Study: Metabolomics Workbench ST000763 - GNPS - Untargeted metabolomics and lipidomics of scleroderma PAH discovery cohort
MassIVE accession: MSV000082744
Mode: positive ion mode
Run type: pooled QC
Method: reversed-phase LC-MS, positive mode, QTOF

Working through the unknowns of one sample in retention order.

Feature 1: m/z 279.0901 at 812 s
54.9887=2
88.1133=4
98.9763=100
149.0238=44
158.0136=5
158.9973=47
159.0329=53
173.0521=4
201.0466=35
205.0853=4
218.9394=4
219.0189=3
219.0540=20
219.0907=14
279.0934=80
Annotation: Reads as metal adduct ion.

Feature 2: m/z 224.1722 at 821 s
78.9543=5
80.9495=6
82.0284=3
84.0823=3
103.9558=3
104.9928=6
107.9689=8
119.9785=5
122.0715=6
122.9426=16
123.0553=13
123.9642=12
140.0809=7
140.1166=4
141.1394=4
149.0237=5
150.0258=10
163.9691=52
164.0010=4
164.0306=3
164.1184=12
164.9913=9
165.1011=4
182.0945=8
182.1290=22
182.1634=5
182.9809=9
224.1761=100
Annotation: Reads as inorganic or metal-containing ion. This scan alone may not settle the call.

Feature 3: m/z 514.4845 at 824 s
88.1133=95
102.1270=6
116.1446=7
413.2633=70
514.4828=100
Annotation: Low-mass fragments fit 116.1446 C7H18N+, 102.1270 C6H16N+, 88.1133 C5H14N+. No confident formula. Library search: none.

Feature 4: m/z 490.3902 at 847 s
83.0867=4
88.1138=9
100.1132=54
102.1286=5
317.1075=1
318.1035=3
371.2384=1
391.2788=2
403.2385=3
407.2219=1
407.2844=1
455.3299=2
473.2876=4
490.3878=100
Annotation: Low-mass fragments fit 102.1286 C6H16N+, 100.1132 C6H14N+, 83.0867 C6H11+. Ranked ion formulas (unconfirmed): C30H52NO4+ 0.45. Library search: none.

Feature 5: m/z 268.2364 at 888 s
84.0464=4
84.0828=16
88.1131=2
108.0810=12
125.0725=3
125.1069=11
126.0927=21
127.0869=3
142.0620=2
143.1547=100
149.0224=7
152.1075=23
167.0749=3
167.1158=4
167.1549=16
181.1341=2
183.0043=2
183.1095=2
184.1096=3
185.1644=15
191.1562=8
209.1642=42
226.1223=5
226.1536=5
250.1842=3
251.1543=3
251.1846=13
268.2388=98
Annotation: Mass differences fit C3H9N to 209.1642. Low-mass fragments fit 143.1547 C8H19N2+, 125.1069 C7H13N2+. Ranked ion formulas (unconfirmed): C15H30N3O+ 0.09. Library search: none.

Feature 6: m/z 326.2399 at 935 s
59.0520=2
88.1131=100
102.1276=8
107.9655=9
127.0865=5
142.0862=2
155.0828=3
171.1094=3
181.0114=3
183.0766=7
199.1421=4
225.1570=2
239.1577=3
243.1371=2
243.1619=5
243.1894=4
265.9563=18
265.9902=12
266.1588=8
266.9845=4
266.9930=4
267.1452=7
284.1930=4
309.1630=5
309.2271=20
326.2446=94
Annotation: Low-mass fragments fit 102.1276 C6H16N+, 88.1131 C5H14N+. No confident formula. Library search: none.

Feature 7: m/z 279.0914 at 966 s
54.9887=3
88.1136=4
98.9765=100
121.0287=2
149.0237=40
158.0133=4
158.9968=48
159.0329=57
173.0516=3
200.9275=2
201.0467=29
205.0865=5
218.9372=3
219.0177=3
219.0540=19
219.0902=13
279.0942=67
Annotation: Reads as metal adduct ion.

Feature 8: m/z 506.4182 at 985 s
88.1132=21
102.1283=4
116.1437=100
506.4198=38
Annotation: Low-mass fragments fit 116.1437 C7H18N+, 88.1132 C5H14N+. Ranked ion formulas (unconfirmed): C31H56NO4+ 0.48. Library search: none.

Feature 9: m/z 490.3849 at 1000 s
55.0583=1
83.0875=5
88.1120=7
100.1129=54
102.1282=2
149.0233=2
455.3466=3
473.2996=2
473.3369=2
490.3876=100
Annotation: C30H52NO4+; most likely C30H51NO4 as [M+H]+. No structure assigned.
Peak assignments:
  m/z 88.1120 C5H14N+
  m/z 100.1129 C6H14N+
  m/z 490.3876 C30H52NO4+ (precursor)

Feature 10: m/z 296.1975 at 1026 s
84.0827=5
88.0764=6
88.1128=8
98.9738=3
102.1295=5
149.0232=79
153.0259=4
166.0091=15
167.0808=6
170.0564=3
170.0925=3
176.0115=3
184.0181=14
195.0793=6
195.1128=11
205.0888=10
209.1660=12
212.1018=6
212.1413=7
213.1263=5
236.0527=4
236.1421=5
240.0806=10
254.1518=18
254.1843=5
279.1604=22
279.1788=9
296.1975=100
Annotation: Mass differences fit C3H6 to 254.1518. Low-mass fragments fit 88.1128 C5H14N+, 88.0764 C4H10NO+. No confident formula. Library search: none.

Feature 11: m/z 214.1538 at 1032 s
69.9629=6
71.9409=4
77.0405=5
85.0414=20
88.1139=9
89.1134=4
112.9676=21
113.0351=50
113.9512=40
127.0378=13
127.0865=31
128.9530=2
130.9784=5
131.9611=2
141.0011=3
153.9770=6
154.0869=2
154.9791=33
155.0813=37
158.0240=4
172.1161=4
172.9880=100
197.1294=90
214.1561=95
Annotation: Tentative composition C10H20N3O2+. The call may need more than this one scan.

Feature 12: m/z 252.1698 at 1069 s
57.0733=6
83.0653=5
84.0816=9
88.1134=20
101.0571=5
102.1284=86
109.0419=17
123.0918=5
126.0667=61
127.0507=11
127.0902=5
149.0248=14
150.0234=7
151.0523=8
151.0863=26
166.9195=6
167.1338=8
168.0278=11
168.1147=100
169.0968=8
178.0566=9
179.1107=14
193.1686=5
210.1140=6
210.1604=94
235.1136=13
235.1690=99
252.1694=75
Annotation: Mass differences fit C2H2O to 210.1604. Low-mass fragments fit 123.0918 C7H11N2+, 102.1284 C6H16N+, 84.0816 C5H10N+. Ranked ion formulas (unconfirmed): C13H22N3O2+ 0.39. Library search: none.

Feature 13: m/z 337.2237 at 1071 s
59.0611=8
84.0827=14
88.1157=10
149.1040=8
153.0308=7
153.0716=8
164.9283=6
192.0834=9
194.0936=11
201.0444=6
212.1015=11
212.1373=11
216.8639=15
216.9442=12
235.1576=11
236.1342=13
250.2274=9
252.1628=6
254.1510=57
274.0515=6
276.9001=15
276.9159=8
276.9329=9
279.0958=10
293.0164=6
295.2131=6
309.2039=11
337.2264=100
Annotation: Mass differences fit C2H2O to 295.2131. Low-mass fragments fit 59.0611 C2H7N2+. No confident formula. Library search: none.

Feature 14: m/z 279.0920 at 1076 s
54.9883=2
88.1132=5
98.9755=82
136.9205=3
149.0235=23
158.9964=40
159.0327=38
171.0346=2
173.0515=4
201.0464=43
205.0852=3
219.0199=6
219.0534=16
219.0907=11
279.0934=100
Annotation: Composition C18H16OP+; not identified further. Some main peaks are unassigned, so the spectrum may be mixed.

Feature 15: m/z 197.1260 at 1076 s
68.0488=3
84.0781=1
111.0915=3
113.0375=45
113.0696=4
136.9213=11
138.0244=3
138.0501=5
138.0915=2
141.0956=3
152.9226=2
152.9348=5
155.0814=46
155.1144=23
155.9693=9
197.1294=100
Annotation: Low-mass fragments fit 68.0488 C4H6N+. No confident formula. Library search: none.

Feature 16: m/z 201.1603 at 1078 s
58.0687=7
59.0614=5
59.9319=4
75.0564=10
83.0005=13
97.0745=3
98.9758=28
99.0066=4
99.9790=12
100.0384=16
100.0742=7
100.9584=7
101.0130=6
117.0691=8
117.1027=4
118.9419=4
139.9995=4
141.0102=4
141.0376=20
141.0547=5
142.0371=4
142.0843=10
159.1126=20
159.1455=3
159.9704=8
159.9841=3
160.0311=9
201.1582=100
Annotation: Low-mass fragments fit 117.1027 C5H13N2O+, 75.0564 C2H7N2O+, 59.0614 C2H7N2+. No confident formula. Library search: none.

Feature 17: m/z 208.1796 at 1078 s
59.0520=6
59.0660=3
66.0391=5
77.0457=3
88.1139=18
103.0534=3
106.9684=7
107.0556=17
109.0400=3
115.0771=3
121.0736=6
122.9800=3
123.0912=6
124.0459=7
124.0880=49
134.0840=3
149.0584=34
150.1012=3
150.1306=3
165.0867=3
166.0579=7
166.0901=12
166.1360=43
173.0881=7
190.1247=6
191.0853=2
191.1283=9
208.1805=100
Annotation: Tentative composition C12H22N3+. This scan alone may not settle the call.

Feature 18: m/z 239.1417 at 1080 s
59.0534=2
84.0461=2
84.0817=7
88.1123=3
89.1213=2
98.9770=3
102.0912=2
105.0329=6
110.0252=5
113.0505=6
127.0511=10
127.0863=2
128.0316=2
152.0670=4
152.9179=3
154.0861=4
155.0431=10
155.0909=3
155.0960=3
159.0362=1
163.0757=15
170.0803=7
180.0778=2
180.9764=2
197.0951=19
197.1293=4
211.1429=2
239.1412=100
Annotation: Mass differences fit C3H6 to 197.0951. Low-mass fragments fit 88.1123 C5H14N+, 84.0817 C5H10N+. Commonly read as 84.0817 (lysine or pipecolate immonium), though other structures fit. No confident formula. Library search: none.

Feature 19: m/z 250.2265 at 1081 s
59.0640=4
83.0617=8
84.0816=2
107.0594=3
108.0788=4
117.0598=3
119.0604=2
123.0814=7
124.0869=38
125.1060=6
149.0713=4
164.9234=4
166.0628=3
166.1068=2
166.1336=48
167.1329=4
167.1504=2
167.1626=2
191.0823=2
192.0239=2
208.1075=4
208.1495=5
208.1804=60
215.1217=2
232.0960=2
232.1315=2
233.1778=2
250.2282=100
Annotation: Tentative composition C15H28N3+. This scan alone may not settle the call.
Peak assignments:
  m/z 124.0869 C6H10N3+
  m/z 166.1336 C9H16N3+ (C6H12 lost)
  m/z 208.1804 C12H22N3+ (C3H6 lost)
  m/z 250.2282 C15H28N3+ (precursor)
